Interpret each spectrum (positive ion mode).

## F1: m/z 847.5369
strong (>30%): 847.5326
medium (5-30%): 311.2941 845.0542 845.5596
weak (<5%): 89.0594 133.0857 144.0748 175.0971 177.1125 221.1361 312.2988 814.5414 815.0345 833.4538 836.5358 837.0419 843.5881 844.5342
Fragments with one fitting formula: 133.0857 C6H13O3+, 89.0594 C4H9O2+. Elutes at 7.5 min.

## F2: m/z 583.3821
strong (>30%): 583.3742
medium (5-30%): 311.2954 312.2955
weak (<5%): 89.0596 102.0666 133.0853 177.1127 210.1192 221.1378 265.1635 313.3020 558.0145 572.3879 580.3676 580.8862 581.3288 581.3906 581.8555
Fragments with one fitting formula: 133.0853 C6H13O3+, 89.0596 C4H9O2+. Elutes at 7.7 min.

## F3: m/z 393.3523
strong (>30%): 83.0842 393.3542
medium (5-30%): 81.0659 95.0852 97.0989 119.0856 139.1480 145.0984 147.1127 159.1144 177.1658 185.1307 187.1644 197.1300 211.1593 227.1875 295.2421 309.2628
Fragments with one fitting formula: 147.1127 C6H15N2O2+, 139.1480 C10H19+, 95.0852 C7H11+. Elutes at 8.1 min.

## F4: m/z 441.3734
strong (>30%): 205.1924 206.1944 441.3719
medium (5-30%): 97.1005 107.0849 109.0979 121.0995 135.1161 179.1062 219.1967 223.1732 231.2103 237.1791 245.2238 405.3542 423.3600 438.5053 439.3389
The ion is C30H49O2+. A better scan would help confirm this. Elutes at 8.3 min.

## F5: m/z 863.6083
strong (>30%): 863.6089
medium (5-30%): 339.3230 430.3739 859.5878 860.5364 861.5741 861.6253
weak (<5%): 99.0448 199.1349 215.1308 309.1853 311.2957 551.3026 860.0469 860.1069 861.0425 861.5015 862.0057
Not annotated. Elutes at 8.4 min.

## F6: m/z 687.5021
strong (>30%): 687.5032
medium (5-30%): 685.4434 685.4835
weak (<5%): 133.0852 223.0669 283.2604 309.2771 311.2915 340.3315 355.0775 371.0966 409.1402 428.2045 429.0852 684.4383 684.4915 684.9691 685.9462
Fragments with one fitting formula: 133.0852 C6H13O3+. Commonly read as 133.0852 (polyethylene glycol unit), though other structures fit. Elutes at 8.4 min.

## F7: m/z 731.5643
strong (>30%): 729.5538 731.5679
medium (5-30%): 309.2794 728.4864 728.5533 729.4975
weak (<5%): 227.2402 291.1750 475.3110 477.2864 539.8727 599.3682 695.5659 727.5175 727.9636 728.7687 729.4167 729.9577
No confident match or formula. Elutes at 8.7 min.

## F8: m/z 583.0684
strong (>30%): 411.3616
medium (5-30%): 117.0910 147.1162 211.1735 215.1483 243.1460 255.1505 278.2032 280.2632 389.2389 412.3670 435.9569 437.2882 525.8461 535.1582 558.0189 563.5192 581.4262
Fragments with one fitting formula: 147.1162 C11H15+, 117.0910 C6H13O2+. Elutes at 8.8 min.
